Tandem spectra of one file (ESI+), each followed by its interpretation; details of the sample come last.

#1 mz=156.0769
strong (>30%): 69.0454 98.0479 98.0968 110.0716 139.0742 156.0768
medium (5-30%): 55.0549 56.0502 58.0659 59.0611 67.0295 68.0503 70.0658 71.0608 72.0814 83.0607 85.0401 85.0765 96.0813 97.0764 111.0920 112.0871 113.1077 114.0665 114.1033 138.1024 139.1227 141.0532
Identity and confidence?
Likely formula C6H9N3O2 ([M+H]+, ion C6H10N3O2+). Retention 645 s.
Peaks:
- m/z 55.0549 C4H7+ (loss of C2H3N3O2)
- m/z 56.0502 C3H6N+ (loss of C3H4N2O2)
- m/z 58.0659 C3H8N+ (loss of C3H2N2O2)
- m/z 59.0611 C2H7N2+ (loss of C4H3NO2)
- m/z 67.0295 C3H3N2+ (loss of C3H7NO2)
- m/z 68.0503 C4H6N+ (loss of C2H4N2O2)
- m/z 69.0454 C3H5N2+ (loss of C3H5NO2)
- m/z 70.0658 C4H8N+ (loss of C2H2N2O2)
- m/z 71.0608 C3H7N2+ (loss of C3H3NO2)
- m/z 72.0814 C4H10N+ (loss of C2N2O2)
- m/z 83.0607 C4H7N2+ (loss of C2H3NO2)
- m/z 85.0401 C3H5N2O+ (loss of C3H5NO)
- m/z 85.0765 C4H9N2+ (loss of C2HNO2)
- m/z 97.0764 C5H9N2+ (loss of CHNO2)
- m/z 110.0716 C5H8N3+ (loss of CH2O2)
- m/z 112.0871 C5H10N3+ (loss of CO2)
- m/z 114.0665 C4H8N3O+ (loss of C2H2O)
- m/z 139.0742 C6H9N3O+•
- m/z 141.0532 C5H7N3O2+•
- m/z 156.0768 C6H10N3O2+ (precursor)
Ranked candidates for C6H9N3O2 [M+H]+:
- histidine, NC(Cc1c[nH]cn1)C(=O)O, p=0.43
- not listed, p=0.57

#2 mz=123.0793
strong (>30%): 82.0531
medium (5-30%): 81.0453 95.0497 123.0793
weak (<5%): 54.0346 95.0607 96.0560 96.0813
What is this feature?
Fragments with one fitting formula: 95.0497 C6H7O+, 81.0453 C4H5N2+. No confident formula. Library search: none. Retention 646 s.

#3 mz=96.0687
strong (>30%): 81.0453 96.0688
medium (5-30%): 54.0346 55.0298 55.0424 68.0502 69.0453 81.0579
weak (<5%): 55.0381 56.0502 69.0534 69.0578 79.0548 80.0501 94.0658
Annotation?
Fragments with one fitting formula: 81.0453 C4H5N2+, 80.0501 C5H6N+, 69.0453 C3H5N2+, 68.0502 C4H6N+, 56.0502 C3H6N+, 55.0298 C2H3N2+, 54.0346 C3H4N+. No confident formula. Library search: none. Retention 647 s.

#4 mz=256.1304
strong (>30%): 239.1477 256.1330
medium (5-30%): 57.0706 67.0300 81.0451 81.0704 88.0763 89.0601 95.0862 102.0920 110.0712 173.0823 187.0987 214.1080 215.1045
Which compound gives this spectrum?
Tentative composition C11H18N3O4+. This spectrum alone may not be enough to confirm it. Retention 647 s.
Peaks:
- m/z 57.0706 C4H9+ (loss of C7H9N3O4)
- m/z 67.0300 C3H3N2+ (loss of C8H15NO4)
- m/z 81.0451 C4H5N2+ (loss of C7H13NO4)
- m/z 81.0704 C6H9+ (loss of C5H9N3O4)
- m/z 88.0763 C4H10NO+ (loss of C7H8N2O3)
- m/z 89.0601 C4H9O2+ (loss of C7H9N3O2)
- m/z 95.0862 C7H11+ (loss of C4H7N3O4)
- m/z 102.0920 C5H12NO+ (loss of C6H6N2O3)
- m/z 110.0712 C5H8N3+ (loss of C6H10O4)
- m/z 173.0823 C8H13O4+ (loss of C3H5N3)
- m/z 214.1080 C10H16NO4+ (loss of CH2N2)
- m/z 256.1330 C11H18N3O4+ (precursor)

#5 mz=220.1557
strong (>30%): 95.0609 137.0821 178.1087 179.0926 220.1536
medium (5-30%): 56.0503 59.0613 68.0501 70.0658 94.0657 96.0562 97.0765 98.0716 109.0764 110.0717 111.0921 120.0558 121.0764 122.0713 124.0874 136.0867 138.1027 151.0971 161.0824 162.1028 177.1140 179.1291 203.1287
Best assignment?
Losses from the precursor: NH3 to 203.1287, C3H6 to 178.1087, C3H9N to 161.0824. Fragments with one fitting formula: 162.1028 C9H12N3+, 138.1027 C7H12N3+, 136.0867 C7H10N3+, 124.0874 C6H10N3+, 122.0713 C6H8N3+, 121.0764 C7H9N2+, 120.0558 C6H6N3+, 111.0921 C6H11N2+, 110.0717 C5H8N3+, 109.0764 C6H9N2+, 98.0716 C4H8N3+, 97.0765 C5H9N2+, 95.0609 C5H7N2+, 70.0658 C4H8N+, 59.0613 C2H7N2+, 56.0503 C3H6N+. Often a marker: 110.0717 (histidine immonium), 70.0658 (proline immonium); isomers are possible. No confident formula. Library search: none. Retention 648 s.

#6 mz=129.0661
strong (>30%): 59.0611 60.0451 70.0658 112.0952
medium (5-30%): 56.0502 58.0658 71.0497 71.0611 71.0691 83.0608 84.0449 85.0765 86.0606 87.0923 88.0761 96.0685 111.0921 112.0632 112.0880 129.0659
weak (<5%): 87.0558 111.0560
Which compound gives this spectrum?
The ion is C5H9N2O2+. Retention 650 s.
Peaks:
- m/z 56.0502 C3H6N+ (loss of C2H3NO2)
- m/z 58.0658 C3H8N+ (loss of C2HNO2)
- m/z 59.0611 C2H7N2+ (loss of C3H2O2)
- m/z 60.0451 C2H6NO+ (loss of C3H3NO)
- m/z 70.0658 C4H8N+ (loss of CHNO2)
- m/z 71.0497 C4H7O+ (loss of CH2N2O)
- m/z 71.0611 C3H7N2+ (loss of C2H2O2)
- m/z 83.0608 C4H7N2+ (loss of CH2O2)
- m/z 84.0449 C4H6NO+ (loss of CH3NO)
- m/z 85.0765 C4H9N2+ (loss of CO2)
- m/z 86.0606 C4H8NO+ (loss of HNCO)
- m/z 111.0560 C5H7N2O+ (loss of H2O)
- m/z 129.0659 C5H9N2O2+ (precursor)

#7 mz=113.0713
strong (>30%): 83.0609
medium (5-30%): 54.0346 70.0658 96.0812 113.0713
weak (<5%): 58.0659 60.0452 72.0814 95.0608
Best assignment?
Likely formula C5H8N2O ([M+H]+, ion C5H9N2O+). Retention 651 s.
Peaks:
- m/z 54.0346 C3H4N+ (loss of C2H5NO)
- m/z 60.0452 C2H6NO+ (loss of C3H3N)
- m/z 70.0658 C4H8N+ (loss of HNCO)
- m/z 83.0609 C4H7N2+ (loss of CH2O)
- m/z 95.0608 C5H7N2+ (loss of H2O)
- m/z 113.0713 C5H9N2O+ (precursor)

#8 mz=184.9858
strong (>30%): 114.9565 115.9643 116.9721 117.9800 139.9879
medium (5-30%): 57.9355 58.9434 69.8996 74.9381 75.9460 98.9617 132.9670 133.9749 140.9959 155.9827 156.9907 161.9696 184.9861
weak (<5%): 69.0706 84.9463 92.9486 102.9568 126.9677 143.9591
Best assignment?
Likely inorganic or metal-containing ion. Retention 652 s.

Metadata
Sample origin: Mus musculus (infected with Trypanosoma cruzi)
Mass spectrometer: Q Exactive
This injection: health: acute Chagas disease; material: blood plasma; treatment: vehicle; latitude and longitude as deposited: 35.19 N, 97.44 W; extract: methanol (100%); method: polar C18, positive mode, Q Exactive
Dataset: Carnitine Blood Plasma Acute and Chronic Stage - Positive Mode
